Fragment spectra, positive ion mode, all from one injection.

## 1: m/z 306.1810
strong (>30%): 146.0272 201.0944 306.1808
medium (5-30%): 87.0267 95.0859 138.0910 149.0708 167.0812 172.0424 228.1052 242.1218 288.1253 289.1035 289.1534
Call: Tentative composition C16H24N3O3+. A better scan would help confirm this. It comes off at 2.9 min.

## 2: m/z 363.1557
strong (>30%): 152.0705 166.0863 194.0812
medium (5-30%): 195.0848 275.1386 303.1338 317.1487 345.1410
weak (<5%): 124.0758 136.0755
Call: Tentative composition C18H23N2O6+. (p = 0.50). It comes off at 2.9 min.

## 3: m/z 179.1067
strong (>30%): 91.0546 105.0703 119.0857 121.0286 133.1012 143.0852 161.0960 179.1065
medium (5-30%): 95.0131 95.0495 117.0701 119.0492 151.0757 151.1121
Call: Neutral losses: H2O to 161.0960, 2 H2O to 143.0852, CH2O2 to 133.1012, C2H4O2 to 119.0857. Low-mass fragments fit 161.0960 C11H13O+, 133.1012 C10H13+, 119.0857 C9H11+. It comes off at 2.9 min.

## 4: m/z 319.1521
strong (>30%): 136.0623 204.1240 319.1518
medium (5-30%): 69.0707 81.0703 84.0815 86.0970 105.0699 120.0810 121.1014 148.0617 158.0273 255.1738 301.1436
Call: Low-mass fragments fit 148.0617 C6H6N5+, 136.0623 C5H6N5+, 86.0970 C5H12N+. It comes off at 3.0 min.

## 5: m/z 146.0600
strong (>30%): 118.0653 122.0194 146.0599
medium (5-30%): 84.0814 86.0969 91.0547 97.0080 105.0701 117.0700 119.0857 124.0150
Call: Tentative composition C9H8NO+. (p = 0.88). It comes off at 3.0 min.

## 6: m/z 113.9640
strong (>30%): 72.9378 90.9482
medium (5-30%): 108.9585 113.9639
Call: Likely iron adduct ion: FeC2H4NO+. (p = 0.97). It comes off at 3.0 min.

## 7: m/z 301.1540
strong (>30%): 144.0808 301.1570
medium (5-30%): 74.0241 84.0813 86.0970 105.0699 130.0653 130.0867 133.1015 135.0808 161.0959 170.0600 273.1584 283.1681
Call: Tentative composition C17H21N2O3+. A better scan would help confirm this. (p = 0.82). It comes off at 3.0 min.

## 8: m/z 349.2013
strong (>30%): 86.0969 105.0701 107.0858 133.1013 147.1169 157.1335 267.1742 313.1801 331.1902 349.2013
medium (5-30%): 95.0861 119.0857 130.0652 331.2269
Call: Neutral losses: 2 H2O to 313.1801. Low-mass fragments fit 157.1335 C8H17N2O+, 147.1169 C11H15+, 86.0969 C5H12N+. It comes off at 3.0 min.

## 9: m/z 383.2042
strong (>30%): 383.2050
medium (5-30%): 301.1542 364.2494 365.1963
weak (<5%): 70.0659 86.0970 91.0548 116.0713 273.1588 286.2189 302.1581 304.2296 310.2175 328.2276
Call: Low-mass fragments fit 116.0713 C5H10NO2+, 91.0548 C7H7+, 86.0970 C5H12N+. It comes off at 3.0 min.

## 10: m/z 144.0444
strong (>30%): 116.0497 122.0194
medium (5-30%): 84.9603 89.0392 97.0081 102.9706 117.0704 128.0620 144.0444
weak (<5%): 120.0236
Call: Composition C9H6NO+; not identified further. Much of the strong signal is not assigned to this ion. It comes off at 3.0 min.

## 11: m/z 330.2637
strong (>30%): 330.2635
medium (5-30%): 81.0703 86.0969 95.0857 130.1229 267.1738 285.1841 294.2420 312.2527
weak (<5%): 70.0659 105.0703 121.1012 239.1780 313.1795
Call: Composition C18H36NO4+; not identified further. It comes off at 3.1 min.

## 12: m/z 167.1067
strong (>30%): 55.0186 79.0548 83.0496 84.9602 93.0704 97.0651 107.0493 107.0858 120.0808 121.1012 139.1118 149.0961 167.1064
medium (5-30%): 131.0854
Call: Neutral losses: H2O to 149.0961, CO to 139.1118, CH2O2 to 121.1012, C2H4O2 to 107.0858. Low-mass fragments fit 139.1118 C9H15O+, 121.1012 C9H13+, 107.0858 C8H11+. It comes off at 3.1 min.

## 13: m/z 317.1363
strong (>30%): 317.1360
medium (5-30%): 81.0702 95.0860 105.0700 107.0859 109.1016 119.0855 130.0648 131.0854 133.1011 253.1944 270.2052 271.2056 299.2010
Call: Low-mass fragments fit 131.0854 C10H11+, 119.0855 C9H11+, 109.1016 C8H13+. It comes off at 3.1 min.

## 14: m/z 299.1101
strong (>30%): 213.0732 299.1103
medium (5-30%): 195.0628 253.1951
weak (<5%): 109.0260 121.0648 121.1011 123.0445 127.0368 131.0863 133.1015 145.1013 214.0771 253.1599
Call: Tentatively 3R-[3R-(3R-Hydroxybutyryloxy)-butyryloxy)buteric acid, CC(O)CC(=O)OC(C)CC(=O)OC(C)CC(=O)O (C12H20O7, [M+Na]+). (p = 0.53). It comes off at 3.1 min.
Possible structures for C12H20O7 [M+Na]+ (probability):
53% 3R-[3R-(3R-Hydroxybutyryloxy)-butyryloxy)buteric acid, CC(O)CC(=O)OC(C)CC(=O)OC(C)CC(=O)O
3% 2-[3-(4-hydroxybutanoyloxy)butanoyloxy]butanoic acid, CCC(OC(=O)CC(C)OC(=O)CCCO)C(=O)O
44% not listed

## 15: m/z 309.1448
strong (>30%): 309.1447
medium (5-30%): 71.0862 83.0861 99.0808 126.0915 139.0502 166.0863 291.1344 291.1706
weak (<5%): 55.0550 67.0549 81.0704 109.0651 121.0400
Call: Likely formula C15H20N2O5 ([M+H]+, ion C15H21N2O5+). A better scan would help confirm this. (p = 0.88). It comes off at 3.1 min.

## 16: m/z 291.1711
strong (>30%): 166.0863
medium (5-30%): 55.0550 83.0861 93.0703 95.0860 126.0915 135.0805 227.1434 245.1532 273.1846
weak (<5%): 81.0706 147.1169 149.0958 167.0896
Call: Formula candidates: C16H23N2O3+, score 0.11. Low-mass fragments fit 135.0805 C9H11O+, 126.0915 C7H12NO+, 83.0861 C6H11+. It comes off at 3.1 min.

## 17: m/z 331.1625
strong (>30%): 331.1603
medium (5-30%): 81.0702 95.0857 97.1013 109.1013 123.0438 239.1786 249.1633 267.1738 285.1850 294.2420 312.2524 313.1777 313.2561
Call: Low-mass fragments fit 97.1013 C7H13+, 95.0857 C7H11+, 81.0702 C6H9+. It comes off at 3.1 min.

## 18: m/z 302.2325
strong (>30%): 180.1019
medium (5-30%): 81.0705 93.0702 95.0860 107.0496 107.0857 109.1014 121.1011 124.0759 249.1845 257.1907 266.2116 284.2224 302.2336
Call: Likely formula C16H31NO4 ([M+H]+, ion C16H32NO4+). Much of the strong signal is not assigned to this ion. It comes off at 3.1 min.

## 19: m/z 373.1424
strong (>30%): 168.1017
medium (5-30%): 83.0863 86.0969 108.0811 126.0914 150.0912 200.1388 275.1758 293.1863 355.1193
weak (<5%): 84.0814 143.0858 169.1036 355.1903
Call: Neutral losses: SO3 to 293.1863. Low-mass fragments fit 126.0914 C7H12NO+, 108.0811 C7H10N+, 86.0969 C5H12N+. It comes off at 3.1 min.

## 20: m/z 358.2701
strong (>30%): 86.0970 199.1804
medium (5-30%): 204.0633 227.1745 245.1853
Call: Main product ions: 199.1804 C11H23N2O+, 86.0970 C5H12N+. Likely formula C18H35N3O4 ([M+H]+, ion C18H36N3O4+). (p = 0.97). It comes off at 3.1 min.
Possible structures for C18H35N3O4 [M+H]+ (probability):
15% Leu-leu-leu, CC(C)CC(N)C(=O)NC(CC(C)C)C(=O)NC(CC(C)C)C(=O)O
4% Ile-Ile-Ile, CCC(C)C(N)C(=O)NC(C(=O)NC(C(=O)O)C(C)CC)C(C)CC
81% not listed

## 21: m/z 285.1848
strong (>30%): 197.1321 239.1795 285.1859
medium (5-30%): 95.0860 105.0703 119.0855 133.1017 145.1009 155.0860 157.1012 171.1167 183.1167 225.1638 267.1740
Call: Neutral losses: H2O to 267.1740, CH2O2 to 239.1795, C2H4O2 to 225.1638. Low-mass fragments fit 171.1167 C13H15+, 157.1012 C12H13+, 119.0855 C9H11+. It comes off at 3.1 min.

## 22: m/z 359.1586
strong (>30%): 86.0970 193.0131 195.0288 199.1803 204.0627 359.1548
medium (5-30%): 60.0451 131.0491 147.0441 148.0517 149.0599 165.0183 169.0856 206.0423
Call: Low-mass fragments fit 165.0183 C8H5O4+, 131.0491 C9H7O+, 86.0970 C5H12N+. It comes off at 3.2 min.

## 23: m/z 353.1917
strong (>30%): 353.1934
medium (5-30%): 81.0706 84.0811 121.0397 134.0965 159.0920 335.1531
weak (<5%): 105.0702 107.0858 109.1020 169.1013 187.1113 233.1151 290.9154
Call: Low-mass fragments fit 134.0965 C9H12N+, 84.0811 C5H10N+, 81.0706 C6H9+. It comes off at 3.2 min.

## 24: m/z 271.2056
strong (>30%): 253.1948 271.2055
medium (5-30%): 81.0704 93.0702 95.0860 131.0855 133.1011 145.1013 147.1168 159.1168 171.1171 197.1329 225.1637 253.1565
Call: Neutral losses: H2O to 253.1948, C2H6O to 225.1637. Low-mass fragments fit 171.1171 C13H15+, 159.1168 C12H15+, 147.1168 C11H15+. It comes off at 3.2 min.

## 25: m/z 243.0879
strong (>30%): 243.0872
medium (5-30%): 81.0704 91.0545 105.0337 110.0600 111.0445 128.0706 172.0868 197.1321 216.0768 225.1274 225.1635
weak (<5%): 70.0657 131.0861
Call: Composition C12H11N4O2+; not identified further. A better scan would help confirm this. It comes off at 3.2 min.

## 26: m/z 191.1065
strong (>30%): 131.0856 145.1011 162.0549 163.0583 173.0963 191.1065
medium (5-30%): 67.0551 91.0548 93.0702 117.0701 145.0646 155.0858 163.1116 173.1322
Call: Composition C12H15O2+; not identified further. (p = 1.00). It comes off at 3.2 min.
Possible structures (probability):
9% CCC=Cc1oc(O)c2c1CCC=C2 as [M+H]+
5% O=C1CC2CCC(=O)C2CC=CCCO1 as [M+H-H2O]+
4% O=C(O)CCCCCCC1=CC=CC1=O as [M+H-H2O]+ (in silico)
82% not listed

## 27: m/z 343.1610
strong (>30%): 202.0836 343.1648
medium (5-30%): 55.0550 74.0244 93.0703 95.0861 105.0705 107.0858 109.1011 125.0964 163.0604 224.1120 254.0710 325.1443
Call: Formula candidates: C14H23N4O6+, score 0.73. The first would be C14H22N4O6 as [M+H]+. If C14H23N4O6+: main product ions: 202.0836 C7H12N3O4+, 163.0604 C6H11O5+, 125.0964 C8H13O+, 95.0861 C7H11+, 93.0703 C7H9+, 74.0244 C2H4NO2+. It comes off at 3.2 min.

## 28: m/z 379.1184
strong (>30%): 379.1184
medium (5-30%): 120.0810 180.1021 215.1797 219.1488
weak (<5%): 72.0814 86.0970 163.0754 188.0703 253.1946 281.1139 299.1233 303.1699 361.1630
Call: Low-mass fragments fit 120.0810 C8H10N+, 86.0970 C5H12N+, 72.0814 C4H10N+. It comes off at 3.2 min.

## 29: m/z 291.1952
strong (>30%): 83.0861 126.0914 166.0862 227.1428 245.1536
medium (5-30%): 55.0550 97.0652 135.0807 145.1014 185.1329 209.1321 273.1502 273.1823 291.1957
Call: Composition C18H27O3+; not identified further. A better scan would help confirm this. (p = 0.98). It comes off at 3.3 min.

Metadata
Source: Rattus norvegicus
Mass spectrometer: Q Exactive
Run details: treatment: control diet; latitude and longitude as deposited: 42.06 N, 87.67 W; material: feces; time: time point 2; method: C18 reverse phase, positive mode, Q Exactive; extract: methanol-water methanol-water (1:1); strain: Sprague Dawley
Project: ONR Primary - Stool and Plasma
